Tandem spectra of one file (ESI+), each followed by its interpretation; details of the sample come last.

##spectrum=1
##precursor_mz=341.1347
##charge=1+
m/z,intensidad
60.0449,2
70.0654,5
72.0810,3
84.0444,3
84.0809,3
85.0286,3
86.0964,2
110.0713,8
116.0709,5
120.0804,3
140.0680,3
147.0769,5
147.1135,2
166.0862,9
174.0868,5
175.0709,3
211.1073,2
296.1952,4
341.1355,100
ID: Fragments with one fitting formula: 120.0804 C8H10N+, 116.0709 C5H10NO2+, 86.0964 C5H12N+, 85.0286 C4H5O2+, 84.0809 C5H10N+, 84.0444 C4H6NO+, 72.0810 C4H10N+, 70.0654 C4H8N+, 60.0449 C2H6NO+. Commonly read as 120.0804 (phenylalanine immonium), 86.0964 (leucine or isoleucine immonium), 84.0809 (lysine or pipecolate immonium), though other structures fit. Retention 1.1 min.

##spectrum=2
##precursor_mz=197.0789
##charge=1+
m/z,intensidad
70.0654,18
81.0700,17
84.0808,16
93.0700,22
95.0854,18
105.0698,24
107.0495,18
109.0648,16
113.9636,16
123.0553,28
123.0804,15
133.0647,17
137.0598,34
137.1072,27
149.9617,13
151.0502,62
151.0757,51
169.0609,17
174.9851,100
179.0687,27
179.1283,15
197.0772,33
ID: Precursor loses H2O to 179.0687. Fragments with one fitting formula: 105.0698 C8H9+, 95.0854 C7H11+, 93.0700 C7H9+, 81.0700 C6H9+. Retention 0.9 min.

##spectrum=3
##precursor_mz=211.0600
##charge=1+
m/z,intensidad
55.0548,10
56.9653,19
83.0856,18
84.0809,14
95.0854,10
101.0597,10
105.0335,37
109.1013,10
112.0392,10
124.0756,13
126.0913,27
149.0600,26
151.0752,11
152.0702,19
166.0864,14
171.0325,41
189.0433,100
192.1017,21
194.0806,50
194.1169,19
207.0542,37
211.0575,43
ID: Fragments with one fitting formula: 55.0548 C4H7+. Retention 0.9 min.

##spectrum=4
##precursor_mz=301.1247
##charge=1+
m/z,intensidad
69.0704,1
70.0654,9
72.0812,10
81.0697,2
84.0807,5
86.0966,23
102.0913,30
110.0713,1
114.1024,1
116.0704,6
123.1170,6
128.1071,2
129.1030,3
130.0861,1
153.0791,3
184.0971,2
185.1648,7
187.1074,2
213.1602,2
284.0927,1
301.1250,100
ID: Fragments with one fitting formula: 123.1170 C9H15+, 116.0704 C5H10NO2+, 86.0966 C5H12N+, 84.0807 C5H10N+, 81.0697 C6H9+, 72.0812 C4H10N+, 70.0654 C4H8N+. Commonly read as 86.0966 (leucine or isoleucine immonium), 84.0807 (lysine or pipecolate immonium), 70.0654 (proline immonium), though other structures fit. Retention 0.9 min.

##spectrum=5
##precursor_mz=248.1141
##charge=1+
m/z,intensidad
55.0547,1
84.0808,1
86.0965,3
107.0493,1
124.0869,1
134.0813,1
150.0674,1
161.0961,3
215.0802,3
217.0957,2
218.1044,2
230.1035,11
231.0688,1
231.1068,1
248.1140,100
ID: Candidate ion formulas, none certain: C10H18NO6+ (68% of fragment height). Precursor loses H2O to 230.1035, CH2O to 218.1044. Fragments with one fitting formula: 134.0813 C5H12NO3+, 86.0965 C5H12N+, 84.0808 C5H10N+. Commonly read as 86.0965 (leucine or isoleucine immonium), though other structures fit. Retention 1.0 min.

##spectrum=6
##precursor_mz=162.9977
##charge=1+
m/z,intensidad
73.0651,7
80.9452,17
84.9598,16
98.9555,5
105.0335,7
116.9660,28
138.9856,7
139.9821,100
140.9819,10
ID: Likely inorganic or metal-containing ion. Estimated probability 0.80. Retention 0.9 min.

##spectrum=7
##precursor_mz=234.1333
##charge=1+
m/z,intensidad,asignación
57.0703,22,C4H9+ (loss of C6H11NO5)
62.0605,48,C2H8NO+ (loss of C8H12O4)
72.0810,15,C4H10N+ (loss of C6H10O5)
74.0603,16,C3H8NO+ (loss of C7H12O4)
81.0701,26,C6H9+ (loss of C4H11NO5)
88.0394,18,C3H6NO2+ (loss of C7H14O3)
109.0650,24,C7H9O+ (loss of C3H11NO4)
127.0753,16,C7H11O2+ (loss of C3H9NO3)
132.1015,18,C6H14NO2+ (loss of C4H6O3)
137.0596,81,C8H9O2+ (loss of C2H11NO3)
155.0692,17,C8H11O3+ (loss of C2H9NO2)
164.0734,19,
175.0867,95,
176.0706,100,
179.1067,31,
180.1021,39,C10H14NO2+ (loss of 3 H2O)
193.0972,44,
198.1123,77,C10H16NO3+ (loss of 2 H2O)
216.1233,72,C10H18NO4+ (loss of H2O)
217.0984,20,
217.1949,23,
234.1318,15,C10H20NO5+ precursor
ID: C10H20NO5+; most likely C10H19NO5 as [M+H]+. No structure assigned. Estimated probability 0.95. Retention 1.0 min.

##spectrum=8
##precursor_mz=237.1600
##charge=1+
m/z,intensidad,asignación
55.0547,23,C4H7+ (loss of C9H14N2O2)
70.0652,7,C4H8N+ (loss of C9H13NO2)
72.0810,19,C4H10N+ (loss of C9H11NO2)
83.0493,14,C5H7O+ (loss of C8H14N2O)
101.0597,43,C5H9O2+ (loss of C8H12N2)
114.1026,42,
120.0808,23,C8H10N+ (loss of C5H11NO2)
137.1073,58,C8H13N2+ (loss of C5H8O2)
138.1105,7,
149.0594,8,C9H9O2+ (loss of C4H12N2)
161.1076,24,C10H13N2+ (loss of C3H8O2)
166.0862,31,C9H12NO2+ (loss of C4H9N)
179.0820,19,C9H11N2O2+ (loss of C4H10)
179.1178,53,C10H15N2O+ (loss of C3H6O)
183.9121,7,
192.0650,9,
203.1288,10,
213.9228,18,
218.0928,7,
220.1332,17,C13H18NO2+ (loss of NH3)
221.1397,10,
237.1598,100,C13H21N2O2+ precursor
ID: C13H21N2O2+; most likely C13H20N2O2 as [M+H]+. No structure assigned. Estimated probability 0.73. Retention 1.0 min.

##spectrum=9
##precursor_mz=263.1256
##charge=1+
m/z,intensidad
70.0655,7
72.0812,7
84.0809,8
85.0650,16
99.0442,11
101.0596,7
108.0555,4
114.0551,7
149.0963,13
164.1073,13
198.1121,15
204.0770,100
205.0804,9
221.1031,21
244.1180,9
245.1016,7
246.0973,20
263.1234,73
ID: Fragments with one fitting formula: 114.0551 C5H8NO2+, 84.0809 C5H10N+, 72.0812 C4H10N+, 70.0655 C4H8N+. Retention 0.9 min.

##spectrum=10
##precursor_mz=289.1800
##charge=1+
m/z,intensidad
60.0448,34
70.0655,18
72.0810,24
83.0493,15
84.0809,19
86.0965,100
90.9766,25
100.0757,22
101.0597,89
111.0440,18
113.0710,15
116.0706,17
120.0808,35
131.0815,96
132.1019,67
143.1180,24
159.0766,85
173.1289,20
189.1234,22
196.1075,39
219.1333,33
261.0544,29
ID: Fragments with one fitting formula: 113.0710 C5H9N2O+, 86.0965 C5H12N+, 84.0809 C5H10N+, 72.0810 C4H10N+, 70.0655 C4H8N+, 60.0448 C2H6NO+. Commonly read as 86.0965 (leucine or isoleucine immonium), 84.0809 (lysine or pipecolate immonium), 70.0655 (proline immonium), though other structures fit. Retention 1.0 min.

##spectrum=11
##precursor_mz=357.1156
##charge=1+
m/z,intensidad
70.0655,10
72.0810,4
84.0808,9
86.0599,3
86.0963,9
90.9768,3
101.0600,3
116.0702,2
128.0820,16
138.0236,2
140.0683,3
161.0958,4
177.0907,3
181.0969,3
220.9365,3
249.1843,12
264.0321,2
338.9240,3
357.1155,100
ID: Fragments with one fitting formula: 116.0702 C5H10NO2+, 86.0963 C5H12N+, 86.0599 C4H8NO+, 84.0808 C5H10N+, 72.0810 C4H10N+, 70.0655 C4H8N+. Commonly read as 86.0963 (leucine or isoleucine immonium), 84.0808 (lysine or pipecolate immonium), 70.0655 (proline immonium), though other structures fit. Retention 1.1 min.

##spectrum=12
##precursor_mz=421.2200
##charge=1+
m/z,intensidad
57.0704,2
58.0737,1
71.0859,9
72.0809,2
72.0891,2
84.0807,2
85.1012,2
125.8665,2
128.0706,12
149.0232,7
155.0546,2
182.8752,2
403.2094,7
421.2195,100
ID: Precursor loses H2O to 403.2094. Fragments with one fitting formula: 85.1012 C6H13+, 84.0807 C5H10N+, 72.0809 C4H10N+, 71.0859 C5H11+, 57.0704 C4H9+. Retention 1.0 min.

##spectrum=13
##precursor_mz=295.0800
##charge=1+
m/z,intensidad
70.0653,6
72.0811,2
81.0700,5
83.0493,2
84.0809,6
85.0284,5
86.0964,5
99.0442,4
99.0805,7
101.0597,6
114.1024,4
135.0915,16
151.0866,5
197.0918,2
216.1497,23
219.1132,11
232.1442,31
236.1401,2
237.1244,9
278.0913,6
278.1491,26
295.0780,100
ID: Fragments with one fitting formula: 86.0964 C5H12N+, 85.0284 C4H5O2+, 84.0809 C5H10N+, 81.0700 C6H9+, 72.0811 C4H10N+, 70.0653 C4H8N+. Commonly read as 84.0809 (lysine or pipecolate immonium), 70.0653 (proline immonium), though other structures fit. Retention 0.9 min.

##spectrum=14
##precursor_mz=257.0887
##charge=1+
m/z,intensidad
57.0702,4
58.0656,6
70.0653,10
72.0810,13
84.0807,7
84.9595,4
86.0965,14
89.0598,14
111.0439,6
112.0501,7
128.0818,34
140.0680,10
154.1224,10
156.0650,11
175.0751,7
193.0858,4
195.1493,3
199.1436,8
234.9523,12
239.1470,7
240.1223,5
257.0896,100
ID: Candidate ion formulas, none certain: C9H13N4O5+ (67% of fragment height). Fragments with one fitting formula: 89.0598 C4H9O2+, 86.0965 C5H12N+, 84.0807 C5H10N+, 72.0810 C4H10N+, 70.0653 C4H8N+, 58.0656 C3H8N+, 57.0702 C4H9+. Commonly read as 89.0598 (polyethylene glycol unit), 86.0965 (leucine or isoleucine immonium), 84.0807 (lysine or pipecolate immonium), though other structures fit. Retention 1.1 min.

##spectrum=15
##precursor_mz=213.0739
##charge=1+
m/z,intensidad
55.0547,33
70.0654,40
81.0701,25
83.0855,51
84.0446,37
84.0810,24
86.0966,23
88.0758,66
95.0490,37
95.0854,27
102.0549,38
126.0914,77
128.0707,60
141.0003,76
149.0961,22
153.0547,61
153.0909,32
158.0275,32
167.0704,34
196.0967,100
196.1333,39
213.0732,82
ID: Fragments with one fitting formula: 102.0549 C4H8NO2+, 95.0854 C7H11+, 84.0446 C4H6NO+, 83.0855 C6H11+, 81.0701 C6H9+, 70.0654 C4H8N+, 55.0547 C4H7+. Commonly read as 84.0446 (glutamate or glutamine fragment), 70.0654 (proline immonium), though other structures fit. Retention 1.1 min.

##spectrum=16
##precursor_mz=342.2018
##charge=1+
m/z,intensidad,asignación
70.0655,2,C4H8N+
72.0812,2,C4H10N+
84.0808,5,C5H10N+
85.0286,2,C4H5O2+
86.0965,2,C5H12N+
95.0604,5,C5H7N2+
110.0713,40,C5H8N3+
111.0746,2,
112.0869,3,C5H10N3+
116.0701,2,C5H10NO2+
129.1022,2,C6H13N2O+
156.0770,23,C6H10N3O2+ (loss of C10H18O3)
163.0756,2,C10H11O2+ (loss of C6H17N3O3)
294.0482,5,
296.1960,23,C15H26N3O3+ (loss of CH2O2)
297.1992,6,
306.0478,7,
342.2025,100,C16H28N3O5+ precursor
ID: Ion formula probably C16H28N3O5+. A better scan would help confirm this. Estimated probability 0.63. Retention 1.0 min.

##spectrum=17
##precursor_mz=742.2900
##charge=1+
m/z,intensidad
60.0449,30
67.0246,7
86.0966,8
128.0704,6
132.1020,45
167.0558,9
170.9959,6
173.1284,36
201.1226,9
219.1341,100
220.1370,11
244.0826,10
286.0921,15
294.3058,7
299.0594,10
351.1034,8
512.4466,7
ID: Fragments with one fitting formula: 86.0966 C5H12N+, 60.0449 C2H6NO+. Retention 0.9 min.

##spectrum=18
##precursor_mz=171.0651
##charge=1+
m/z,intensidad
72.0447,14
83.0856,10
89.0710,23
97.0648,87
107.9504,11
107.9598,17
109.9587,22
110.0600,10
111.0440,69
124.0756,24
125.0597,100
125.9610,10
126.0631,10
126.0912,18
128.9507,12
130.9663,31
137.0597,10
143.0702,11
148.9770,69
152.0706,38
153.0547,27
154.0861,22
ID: C8H11O4+; most likely C8H10O4 as [M+H]+. No structure assigned. Retention 1.0 min.

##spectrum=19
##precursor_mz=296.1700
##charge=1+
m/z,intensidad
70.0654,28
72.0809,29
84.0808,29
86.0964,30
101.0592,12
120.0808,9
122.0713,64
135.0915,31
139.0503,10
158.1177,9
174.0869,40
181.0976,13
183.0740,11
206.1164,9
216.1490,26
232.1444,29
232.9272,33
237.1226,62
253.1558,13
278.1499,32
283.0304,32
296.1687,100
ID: Fragments with one fitting formula: 135.0915 C8H11N2+, 120.0808 C8H10N+, 86.0964 C5H12N+, 84.0808 C5H10N+, 72.0809 C4H10N+, 70.0654 C4H8N+. Commonly read as 86.0964 (leucine or isoleucine immonium), 84.0808 (lysine or pipecolate immonium), 70.0654 (proline immonium), though other structures fit. Retention 1.1 min.

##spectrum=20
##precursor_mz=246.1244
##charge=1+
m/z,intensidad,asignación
70.0654,5,C4H8N+ (loss of C9H8N2O2)
72.0809,5,C4H10N+ (loss of C9H6N2O2)
81.0699,5,C6H9+ (loss of C7H7N3O2)
84.0809,10,C5H10N+ (loss of C8H6N2O2)
86.0963,8,C5H12N+ (loss of C8H4N2O2)
99.0440,11,C5H7O2+ (loss of C8H9N3)
116.0704,5,C5H10NO2+ (loss of C8H6N2)
121.0647,21,C8H9O+ (loss of C5H7N3O)
124.0870,12,C6H10N3+ (loss of C7H6O2)
126.0550,11,C6H8NO2+ (loss of C7H8N2)
126.0910,4,C7H12NO+ (loss of C6H4N2O)
140.1066,9,
156.1020,20,
173.0944,9,
182.1539,5,
184.0963,5,
202.1064,7,
202.1337,48,C12H16N3+ (loss of CO2)
203.1368,6,
228.1131,100,C13H14N3O+ (loss of H2O)
229.1169,18,
246.1238,28,C13H16N3O2+ precursor
ID: C13H16N3O2+; most likely C13H15N3O2 as [M+H]+. No structure assigned. Estimated probability 0.76. Retention 0.9 min.

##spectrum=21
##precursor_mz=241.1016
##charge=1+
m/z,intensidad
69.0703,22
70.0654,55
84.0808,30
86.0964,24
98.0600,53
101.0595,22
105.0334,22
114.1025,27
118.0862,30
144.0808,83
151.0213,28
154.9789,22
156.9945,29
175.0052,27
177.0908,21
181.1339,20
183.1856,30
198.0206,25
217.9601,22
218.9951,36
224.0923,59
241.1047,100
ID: Fragments with one fitting formula: 86.0964 C5H12N+, 84.0808 C5H10N+, 70.0654 C4H8N+, 69.0703 C5H9+. Commonly read as 86.0964 (leucine or isoleucine immonium), 84.0808 (lysine or pipecolate immonium), 70.0654 (proline immonium), though other structures fit. Retention 0.9 min.

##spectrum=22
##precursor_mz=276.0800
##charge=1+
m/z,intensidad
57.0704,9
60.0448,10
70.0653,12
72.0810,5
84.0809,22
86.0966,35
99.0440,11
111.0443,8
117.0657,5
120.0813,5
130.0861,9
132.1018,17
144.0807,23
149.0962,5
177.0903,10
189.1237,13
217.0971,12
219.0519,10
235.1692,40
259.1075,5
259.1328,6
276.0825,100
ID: Fragments with one fitting formula: 144.0807 C10H10N+, 120.0813 C8H10N+, 84.0809 C5H10N+, 72.0810 C4H10N+, 70.0653 C4H8N+, 60.0448 C2H6NO+, 57.0704 C4H9+. Commonly read as 84.0809 (lysine or pipecolate immonium), 70.0653 (proline immonium), though other structures fit. Retention 0.9 min.

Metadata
Source: Rattus norvegicus
Mass spectrometer: Q Exactive
Study design: Fecal metabolomics of male Sprague Dawley rats fed a control diet or a prebiotic diet (galactooligosaccharides and polydextrose) over several weeks. Samples were collected at two research sites, alongside environmental and blank controls.
This injection: material: feces
Data set: ONR RatStudy
